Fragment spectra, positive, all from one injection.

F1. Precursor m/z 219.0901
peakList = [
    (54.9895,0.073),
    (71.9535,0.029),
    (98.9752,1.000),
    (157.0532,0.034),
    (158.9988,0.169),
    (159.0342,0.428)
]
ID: Likely metal adduct ion. Estimated probability 0.71. Retention time: 1.3 min.

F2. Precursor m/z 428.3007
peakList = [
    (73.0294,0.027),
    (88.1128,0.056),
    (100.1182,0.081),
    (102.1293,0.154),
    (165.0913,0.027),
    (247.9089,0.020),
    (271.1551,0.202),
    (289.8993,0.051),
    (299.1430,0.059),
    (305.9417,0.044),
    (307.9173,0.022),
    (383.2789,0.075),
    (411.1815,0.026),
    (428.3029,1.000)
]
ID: Losses from the precursor: CH3NO to 383.2789. Low-mass fragments fit 88.1128 C5H14N+, 73.0294 C3H5O2+. Retention time: 2.5 min.

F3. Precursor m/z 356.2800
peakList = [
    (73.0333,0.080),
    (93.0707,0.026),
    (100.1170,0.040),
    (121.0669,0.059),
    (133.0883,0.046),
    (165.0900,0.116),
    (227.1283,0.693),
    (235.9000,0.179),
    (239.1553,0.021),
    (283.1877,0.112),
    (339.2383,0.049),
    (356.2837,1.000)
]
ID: Tentative formulas, best first: C20H38NO4+ (score 0.45, explains 52%). Retention time: 2.5 min.

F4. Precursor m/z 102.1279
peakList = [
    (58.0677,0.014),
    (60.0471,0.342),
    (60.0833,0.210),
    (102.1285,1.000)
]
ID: Ion formula probably C6H16N+. Retention time: 2.5 min.

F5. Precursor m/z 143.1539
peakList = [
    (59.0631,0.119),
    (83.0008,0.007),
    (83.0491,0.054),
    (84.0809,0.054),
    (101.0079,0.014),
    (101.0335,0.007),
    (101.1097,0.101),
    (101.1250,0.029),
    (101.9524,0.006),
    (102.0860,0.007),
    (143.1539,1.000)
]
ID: Ion formula probably C8H19N2+. This ion alone may not settle the call. Retention time: 1.3 min.

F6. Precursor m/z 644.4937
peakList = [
    (88.1127,0.027),
    (133.0864,0.064,"C6H13O3+"),
    (177.1157,0.049),
    (221.1396,0.041,"C10H21O5+"),
    (445.2102,0.018),
    (459.2774,0.166,"C20H43O11+"),
    (492.2684,0.014),
    (532.3345,0.024),
    (584.1773,0.015),
    (584.2781,0.279),
    (584.3061,0.018),
    (608.3235,0.013),
    (608.3439,0.023),
    (644.4930,1.000,"C32H70NO11+ precursor")
]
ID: Ion formula probably C32H70NO11+. Estimated probability 0.64. Retention time: 1.8 min.
Structure candidates for C32H66O11 [M+NH4]+, most likely first: CCCCCCCCCCCCOCCOCCOCCOCCOCCOCCOCCOCCOCCOCCO (34%); CC(C)CC(C)CC(CC(C)C)OCCOCCOCCOCCOCCOCCOCCOCCOCCOCCO (4%); something else (62%)

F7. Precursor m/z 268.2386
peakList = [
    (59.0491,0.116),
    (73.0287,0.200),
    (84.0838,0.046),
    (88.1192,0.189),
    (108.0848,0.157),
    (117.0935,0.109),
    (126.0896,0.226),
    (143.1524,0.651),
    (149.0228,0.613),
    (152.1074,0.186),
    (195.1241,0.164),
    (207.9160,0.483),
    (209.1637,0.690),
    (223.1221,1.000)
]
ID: Low-mass fragments fit 59.0491 C3H7O+. Retention time: 2.4 min.

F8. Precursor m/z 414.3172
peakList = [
    (88.0778,0.034),
    (88.1132,1.000),
    (102.1294,0.112),
    (180.9781,0.033),
    (271.1559,0.143,"C14H23O5+"),
    (295.9452,0.048),
    (353.9425,0.193),
    (353.9857,0.023),
    (354.0056,0.030),
    (397.2977,0.213,"C23H41O5+")
]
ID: Ion formula probably C23H44NO5+. A better scan would help confirm this. Estimated probability 0.70. Retention time: 1.5 min.

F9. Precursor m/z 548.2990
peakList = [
    (119.0884,0.079),
    (397.2043,0.029),
    (411.1725,0.044),
    (531.2736,1.000,"C33H39O6+"),
    (548.3060,0.267,"C33H42NO6+ precursor")
]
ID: Ion C33H42NO6+, likely [M+NH4]+ of C33H38O6; structure open. Estimated probability 0.88. Retention time: 2.2 min.

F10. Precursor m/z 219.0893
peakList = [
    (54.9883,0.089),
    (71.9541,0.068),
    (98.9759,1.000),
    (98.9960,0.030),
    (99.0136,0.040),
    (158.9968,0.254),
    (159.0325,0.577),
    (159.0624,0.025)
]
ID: Likely metal adduct ion. Estimated probability 0.71. Retention time: 2.5 min.

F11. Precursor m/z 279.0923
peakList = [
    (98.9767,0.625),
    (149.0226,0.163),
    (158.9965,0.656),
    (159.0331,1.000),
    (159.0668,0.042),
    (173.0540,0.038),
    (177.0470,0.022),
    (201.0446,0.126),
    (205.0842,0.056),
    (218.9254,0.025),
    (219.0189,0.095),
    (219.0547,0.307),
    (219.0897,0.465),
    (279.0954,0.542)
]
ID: Likely metal adduct ion. Estimated probability 0.62. Retention time: 2.6 min.

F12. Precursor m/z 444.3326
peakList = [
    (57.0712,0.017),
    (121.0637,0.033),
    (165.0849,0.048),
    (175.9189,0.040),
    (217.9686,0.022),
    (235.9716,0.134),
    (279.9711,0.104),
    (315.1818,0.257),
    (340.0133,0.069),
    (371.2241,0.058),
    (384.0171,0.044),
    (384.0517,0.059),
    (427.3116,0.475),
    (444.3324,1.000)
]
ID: Ion formula C24H46NO6+; adduct and structure open. A better scan would help confirm this. Retention time: 2.4 min.

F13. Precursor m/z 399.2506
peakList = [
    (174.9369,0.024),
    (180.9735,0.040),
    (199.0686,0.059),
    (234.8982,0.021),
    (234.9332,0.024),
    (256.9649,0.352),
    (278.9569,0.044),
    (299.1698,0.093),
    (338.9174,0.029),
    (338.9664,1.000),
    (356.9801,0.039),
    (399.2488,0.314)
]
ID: Ion formula probably C18H40O7P+. Much of the strong signal is not assigned to this ion. Retention time: 2.3 min.

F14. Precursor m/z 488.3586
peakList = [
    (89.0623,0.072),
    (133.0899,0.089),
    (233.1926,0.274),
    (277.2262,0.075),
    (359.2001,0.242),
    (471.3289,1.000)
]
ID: Tentative formulas, best first: C26H50NO7+ (score 0.45, explains 55%). Retention time: 2.5 min.

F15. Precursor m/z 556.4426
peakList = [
    (133.0853,0.037,"C6H13O3+"),
    (133.0959,0.030),
    (177.1098,0.017),
    (371.2278,0.297,"C16H35O9+"),
    (556.4401,1.000,"C28H62NO9+ precursor")
]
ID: [M+NH4]+ of C28H58O9; probably Octaethylene glycol monododecyl ether, CCCCCCCCCCCCOCCOCCOCCOCCOCCOCCOCCOCCO or a near isomer. Class: Organooxygen compounds. Estimated probability 0.77. Retention time: 2.3 min.
Structure candidates for C28H58O9 [M+NH4]+, most likely first: Octaethylene glycol monododecyl ether, CCCCCCCCCCCCOCCOCCOCCOCCOCCOCCOCCOCCO (77%); something else (23%)

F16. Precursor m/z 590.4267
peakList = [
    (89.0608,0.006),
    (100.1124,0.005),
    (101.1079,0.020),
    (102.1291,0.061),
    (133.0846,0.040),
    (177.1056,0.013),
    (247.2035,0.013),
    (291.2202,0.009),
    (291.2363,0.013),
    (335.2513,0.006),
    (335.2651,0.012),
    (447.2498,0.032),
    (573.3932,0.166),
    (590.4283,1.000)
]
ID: Low-mass fragments fit 102.1291 C6H16N+, 101.1079 C5H13N2+. Retention time: 1.4 min.

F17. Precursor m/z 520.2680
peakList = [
    (105.0702,0.087,"C8H9+"),
    (119.0850,0.144,"C9H11+"),
    (133.0646,0.022),
    (249.1139,0.142,"C14H17O4+"),
    (369.1672,0.066,"C22H25O5+"),
    (397.9192,0.078),
    (399.8770,0.058),
    (399.9560,0.058),
    (503.2404,1.000,"C31H35O6+"),
    (503.2758,0.044),
    (520.2689,0.194,"C31H38NO6+ precursor")
]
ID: Ion formula probably C31H38NO6+. Estimated probability 0.58. Retention time: 1.7 min.

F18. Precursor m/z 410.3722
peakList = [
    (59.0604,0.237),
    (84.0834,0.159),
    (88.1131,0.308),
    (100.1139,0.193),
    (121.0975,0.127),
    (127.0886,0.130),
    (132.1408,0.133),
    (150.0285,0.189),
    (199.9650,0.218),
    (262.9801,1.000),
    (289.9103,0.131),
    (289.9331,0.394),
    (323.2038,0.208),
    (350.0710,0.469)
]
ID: Low-mass fragments fit 88.1131 C5H14N+, 59.0604 C2H7N2+. Retention time: 2.2 min.

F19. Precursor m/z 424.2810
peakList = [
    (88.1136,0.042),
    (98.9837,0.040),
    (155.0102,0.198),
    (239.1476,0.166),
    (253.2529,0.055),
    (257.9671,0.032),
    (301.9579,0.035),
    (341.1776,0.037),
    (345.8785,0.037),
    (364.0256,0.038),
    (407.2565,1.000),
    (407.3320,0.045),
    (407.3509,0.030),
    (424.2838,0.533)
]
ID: Tentative formulas, best first: C20H43NO6P+ (score 0.75, explains 51%). Assuming C20H43NO6P+: peaks explained: 407.2565 C20H40O6P+, 253.2529 C17H33O+, 155.0102 C3H8O5P+. Losses from the precursor: NH3 to 407.2565. Retention time: 1.6 min.

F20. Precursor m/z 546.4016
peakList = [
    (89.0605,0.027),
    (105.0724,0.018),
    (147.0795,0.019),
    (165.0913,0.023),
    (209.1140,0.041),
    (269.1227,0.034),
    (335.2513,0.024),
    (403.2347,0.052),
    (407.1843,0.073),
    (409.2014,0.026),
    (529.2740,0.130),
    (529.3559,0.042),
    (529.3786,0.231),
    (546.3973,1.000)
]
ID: Ion formula probably C29H56NO8+. A better scan would help confirm this. Retention time: 1.4 min.

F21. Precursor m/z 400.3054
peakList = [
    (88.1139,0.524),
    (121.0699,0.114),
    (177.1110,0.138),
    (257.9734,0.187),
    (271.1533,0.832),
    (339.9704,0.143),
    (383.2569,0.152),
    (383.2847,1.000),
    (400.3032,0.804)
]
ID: Ion formula probably C22H42NO5+. A better scan would help confirm this. Retention time: 2.4 min.

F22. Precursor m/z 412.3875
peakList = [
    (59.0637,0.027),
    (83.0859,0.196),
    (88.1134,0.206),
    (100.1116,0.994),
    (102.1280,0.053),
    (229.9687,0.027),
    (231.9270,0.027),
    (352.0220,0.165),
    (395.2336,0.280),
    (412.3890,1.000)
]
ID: Tentative formulas, best first: C24H50N3O2+ (score 0.41, explains 60%). Low-mass fragments fit 102.1280 C6H16N+, 100.1116 C6H14N+, 88.1134 C5H14N+, 83.0859 C6H11+. Retention time: 2.6 min.

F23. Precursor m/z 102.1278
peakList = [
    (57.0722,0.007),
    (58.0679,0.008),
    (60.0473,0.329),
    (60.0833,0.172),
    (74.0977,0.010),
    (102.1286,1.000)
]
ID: Ion formula probably C6H16N+. Retention time: 1.3 min.

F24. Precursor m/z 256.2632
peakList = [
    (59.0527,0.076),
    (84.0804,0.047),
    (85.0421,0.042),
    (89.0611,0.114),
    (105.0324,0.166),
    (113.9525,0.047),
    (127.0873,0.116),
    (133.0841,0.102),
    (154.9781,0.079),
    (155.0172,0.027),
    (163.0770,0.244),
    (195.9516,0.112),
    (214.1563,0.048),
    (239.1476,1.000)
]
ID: Ion formula probably C16H34NO+. This spectrum alone may not be enough to confirm it. Much of the strong signal is not assigned to this ion. Retention time: 2.5 min.

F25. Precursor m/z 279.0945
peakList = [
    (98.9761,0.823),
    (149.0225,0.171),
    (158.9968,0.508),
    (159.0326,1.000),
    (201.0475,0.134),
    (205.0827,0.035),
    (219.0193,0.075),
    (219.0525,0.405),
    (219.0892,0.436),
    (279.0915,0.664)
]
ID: Likely metal adduct ion. Estimated probability 0.62. Retention time: 1.3 min.

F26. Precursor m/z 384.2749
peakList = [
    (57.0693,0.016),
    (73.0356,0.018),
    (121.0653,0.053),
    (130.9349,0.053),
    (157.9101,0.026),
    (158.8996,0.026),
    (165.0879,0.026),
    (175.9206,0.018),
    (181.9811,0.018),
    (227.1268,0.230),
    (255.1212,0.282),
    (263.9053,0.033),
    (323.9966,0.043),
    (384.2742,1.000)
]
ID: Tentative formulas, best first: C21H38NO5+ (score 0.33, explains 44%). Low-mass fragments fit 57.0693 C4H9+. Retention time: 2.3 min.

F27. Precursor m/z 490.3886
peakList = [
    (88.1133,0.048,"C5H14N+"),
    (100.1128,1.000,"C6H14N+"),
    (473.3370,0.335)
]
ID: Ion formula probably C30H52NO4+. Estimated probability 0.88. Retention time: 2.4 min.

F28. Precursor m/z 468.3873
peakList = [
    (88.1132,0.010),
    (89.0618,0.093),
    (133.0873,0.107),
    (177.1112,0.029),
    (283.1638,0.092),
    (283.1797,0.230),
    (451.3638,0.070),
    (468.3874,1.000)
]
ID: Ion C24H54NO7+, likely [M+NH4]+ of C24H50O7; structure open. Retention time: 2.6 min.

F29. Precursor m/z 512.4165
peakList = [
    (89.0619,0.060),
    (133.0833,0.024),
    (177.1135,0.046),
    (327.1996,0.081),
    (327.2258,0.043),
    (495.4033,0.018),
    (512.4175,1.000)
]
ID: Ion formula probably C26H58NO8+. A better scan would help confirm this. Retention time: 2.4 min.

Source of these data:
Material: lipid standards
Method: QTOF positive mode
Run type: standard
Data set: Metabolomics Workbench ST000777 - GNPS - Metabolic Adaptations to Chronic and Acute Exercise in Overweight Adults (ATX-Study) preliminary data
Keywords: Metabolomics Workbench, ST000777, MS analysis
Repository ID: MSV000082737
